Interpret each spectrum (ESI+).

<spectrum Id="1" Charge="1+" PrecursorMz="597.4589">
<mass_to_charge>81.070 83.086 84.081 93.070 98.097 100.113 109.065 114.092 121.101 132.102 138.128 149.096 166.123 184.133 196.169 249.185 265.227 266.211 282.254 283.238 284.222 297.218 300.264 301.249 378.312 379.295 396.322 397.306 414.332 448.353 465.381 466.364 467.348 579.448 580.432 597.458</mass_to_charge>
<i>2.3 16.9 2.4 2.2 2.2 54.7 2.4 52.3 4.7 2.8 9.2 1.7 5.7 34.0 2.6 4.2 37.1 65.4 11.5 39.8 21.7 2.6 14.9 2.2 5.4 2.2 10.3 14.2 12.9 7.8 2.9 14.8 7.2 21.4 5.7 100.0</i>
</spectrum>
Fragments with one fitting formula: 138.128 C9H16N+, 114.092 C6H12NO+, 100.113 C6H14N+, 83.086 C6H11+. No confident formula. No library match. It comes off at 431 s.

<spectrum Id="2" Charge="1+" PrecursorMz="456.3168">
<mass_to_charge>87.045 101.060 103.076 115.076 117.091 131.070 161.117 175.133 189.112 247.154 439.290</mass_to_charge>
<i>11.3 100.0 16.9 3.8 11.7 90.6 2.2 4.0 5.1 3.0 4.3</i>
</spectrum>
Likely formula C21H42O9 ([M+NH4]+, ion C21H46NO9+). (p = 0.87). It comes off at 428 s.
Assigned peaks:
  87.045 = C4H7O2+
  101.060 = C5H9O2+
  103.076 = C5H11O2+
  117.091 = C6H13O2+
  131.070 = C6H11O3+
  189.112 = C9H17O4+

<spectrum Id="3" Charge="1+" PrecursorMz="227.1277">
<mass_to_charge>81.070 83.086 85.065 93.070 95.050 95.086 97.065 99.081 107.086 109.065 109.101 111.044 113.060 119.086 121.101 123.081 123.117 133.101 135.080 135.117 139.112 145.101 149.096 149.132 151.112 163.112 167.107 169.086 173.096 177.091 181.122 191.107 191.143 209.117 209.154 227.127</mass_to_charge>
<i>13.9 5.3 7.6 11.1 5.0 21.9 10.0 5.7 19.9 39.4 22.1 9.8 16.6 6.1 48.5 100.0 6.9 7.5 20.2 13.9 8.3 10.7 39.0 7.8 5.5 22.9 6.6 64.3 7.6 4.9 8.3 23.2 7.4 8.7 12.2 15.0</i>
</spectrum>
Likely formula C12H18O4 ([M+H]+, ion C12H19O4+). (p = 0.84). It comes off at 435 s.
Assigned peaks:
  81.070 = C6H9+
  83.086 = C6H11+
  85.065 = C5H9O+
  93.070 = C7H9+
  95.050 = C6H7O+
  95.086 = C7H11+
  97.065 = C6H9O+
  99.081 = C6H11O+
  107.086 = C8H11+
  109.065 = C7H9O+
  109.101 = C8H13+
  111.044 = C6H7O2+
  113.060 = C6H9O2+
  119.086 = C9H11+
  123.117 = C9H15+
  133.101 = C10H13+
  135.080 = C9H11O+
  135.117 = C10H15+
  139.112 = C9H15O+
  145.101 = C11H13+
  149.096 = C10H13O+
  149.132 = C11H17+
  151.112 = C10H15O+
  163.112 = C11H15O+
  167.107 = C10H15O2+
  169.086 = C9H13O3+
  173.096 = C12H13O+
  177.091 = C11H13O2+
  181.122 = C11H17O2+
  191.107 = C12H15O2+
  227.127 = C12H19O4+ (precursor)

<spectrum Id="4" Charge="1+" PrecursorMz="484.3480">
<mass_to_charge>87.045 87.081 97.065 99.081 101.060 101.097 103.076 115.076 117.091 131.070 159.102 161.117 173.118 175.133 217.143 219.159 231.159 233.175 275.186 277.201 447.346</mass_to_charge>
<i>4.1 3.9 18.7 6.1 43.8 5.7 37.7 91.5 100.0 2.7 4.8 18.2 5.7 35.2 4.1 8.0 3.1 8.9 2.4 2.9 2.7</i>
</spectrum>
Likely formula C23H46O9 ([M+NH4]+, ion C23H50NO9+). (p = 0.74). It comes off at 434 s.
Assigned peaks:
  87.045 = C4H7O2+
  97.065 = C6H9O+
  99.081 = C6H11O+
  101.060 = C5H9O2+
  101.097 = C6H13O+
  103.076 = C5H11O2+
  115.076 = C6H11O2+
  117.091 = C6H13O2+
  159.102 = C8H15O3+
  161.117 = C8H17O3+
  173.118 = C9H17O3+
  175.133 = C9H19O3+
  217.143 = C11H21O4+
  219.159 = C11H23O4+
  233.175 = C12H25O4+

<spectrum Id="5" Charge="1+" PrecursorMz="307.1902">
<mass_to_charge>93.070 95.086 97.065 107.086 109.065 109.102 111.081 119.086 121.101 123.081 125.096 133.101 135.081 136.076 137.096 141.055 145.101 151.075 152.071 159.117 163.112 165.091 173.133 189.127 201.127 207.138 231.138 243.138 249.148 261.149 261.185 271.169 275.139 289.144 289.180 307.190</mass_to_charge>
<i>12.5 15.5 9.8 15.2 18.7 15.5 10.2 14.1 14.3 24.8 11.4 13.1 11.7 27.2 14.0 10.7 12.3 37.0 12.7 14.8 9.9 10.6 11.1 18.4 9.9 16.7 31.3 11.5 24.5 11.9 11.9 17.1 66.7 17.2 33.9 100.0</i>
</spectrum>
Composition C18H27O4+; not identified further. (p = 1.00). It comes off at 435 s.
Assigned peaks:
  93.070 = C7H9+
  95.086 = C7H11+
  97.065 = C6H9O+
  107.086 = C8H11+
  109.065 = C7H9O+
  109.102 = C8H13+
  111.081 = C7H11O+
  119.086 = C9H11+
  125.096 = C8H13O+
  133.101 = C10H13+
  135.081 = C9H11O+
  137.096 = C9H13O+
  141.055 = C7H9O3+
  145.101 = C11H13+
  151.075 = C9H11O2+
  159.117 = C12H15+
  163.112 = C11H15O+
  165.091 = C10H13O2+
  173.133 = C13H17+
  189.127 = C13H17O+
  201.127 = C14H17O+
  207.138 = C13H19O2+
  231.138 = C15H19O2+
  243.138 = C16H19O2+
  249.148 = C15H21O3+
  261.149 = C16H21O3+
  271.169 = C18H23O2+
  307.190 = C18H27O4+ (precursor)

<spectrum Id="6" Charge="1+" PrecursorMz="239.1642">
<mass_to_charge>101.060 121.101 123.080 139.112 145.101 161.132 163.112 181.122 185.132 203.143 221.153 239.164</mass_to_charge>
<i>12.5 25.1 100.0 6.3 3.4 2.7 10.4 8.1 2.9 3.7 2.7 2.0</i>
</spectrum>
Likely formula C14H22O3 ([M+H]+, ion C14H23O3+). (p = 0.86). It comes off at 432 s.
Assigned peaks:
  101.060 = C5H9O2+
  139.112 = C9H15O+
  163.112 = C11H15O+
  181.122 = C11H17O2+
  239.164 = C14H23O3+ (precursor)

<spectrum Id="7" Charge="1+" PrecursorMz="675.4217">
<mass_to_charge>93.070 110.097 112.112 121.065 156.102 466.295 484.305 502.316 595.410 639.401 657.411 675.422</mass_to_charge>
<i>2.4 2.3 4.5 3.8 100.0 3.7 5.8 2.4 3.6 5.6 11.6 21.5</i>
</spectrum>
Candidate ion formulas, none certain: C37H59N2O9+ (score 0.77, explains 96%). If right, neutral C37H58N2O9, [M+H]+. Assuming C37H59N2O9+: fragment formulas: 657.411 C37H57N2O8+, 639.401 C37H55N2O7+, 156.102 C8H14NO2+, 112.112 C7H14N+. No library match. It comes off at 427 s.

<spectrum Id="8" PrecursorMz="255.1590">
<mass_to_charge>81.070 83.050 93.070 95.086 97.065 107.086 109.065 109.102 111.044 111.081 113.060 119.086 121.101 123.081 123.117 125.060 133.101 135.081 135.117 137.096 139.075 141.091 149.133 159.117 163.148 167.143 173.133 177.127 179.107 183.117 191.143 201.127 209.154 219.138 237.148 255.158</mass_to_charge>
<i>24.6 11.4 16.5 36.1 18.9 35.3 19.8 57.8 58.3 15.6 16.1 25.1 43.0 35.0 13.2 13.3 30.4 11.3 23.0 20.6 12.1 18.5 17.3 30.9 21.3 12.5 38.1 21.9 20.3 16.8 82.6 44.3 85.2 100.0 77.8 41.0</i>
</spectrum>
Likely formula C14H22O4 ([M+H]+, ion C14H23O4+). (p = 0.85). It comes off at 423 s.
Assigned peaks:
  81.070 = C6H9+
  83.050 = C5H7O+
  93.070 = C7H9+
  95.086 = C7H11+
  97.065 = C6H9O+
  107.086 = C8H11+
  109.065 = C7H9O+
  109.102 = C8H13+
  111.044 = C6H7O2+
  111.081 = C7H11O+
  113.060 = C6H9O2+
  119.086 = C9H11+
  123.117 = C9H15+
  125.060 = C7H9O2+
  133.101 = C10H13+
  135.081 = C9H11O+
  135.117 = C10H15+
  137.096 = C9H13O+
  139.075 = C8H11O2+
  141.091 = C8H13O2+
  149.133 = C11H17+
  159.117 = C12H15+
  163.148 = C12H19+
  167.143 = C11H19O+
  173.133 = C13H17+
  177.127 = C12H17O+
  179.107 = C11H15O2+
  183.117 = C14H15+
  191.143 = C13H19O+
  201.127 = C14H17O+
  209.154 = C13H21O2+
  219.138 = C14H19O2+
  237.148 = C14H21O3+
  255.158 = C14H23O4+ (precursor)

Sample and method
Species named by the depositors: Bacillariophyta
Instrument: Q Exactive
Preparation in this study: Culture extracts concentrated by PPL solid-phase extraction; analysed on a Q Exactive LC-MS.
Extract: PPL solid-phase extraction
Project: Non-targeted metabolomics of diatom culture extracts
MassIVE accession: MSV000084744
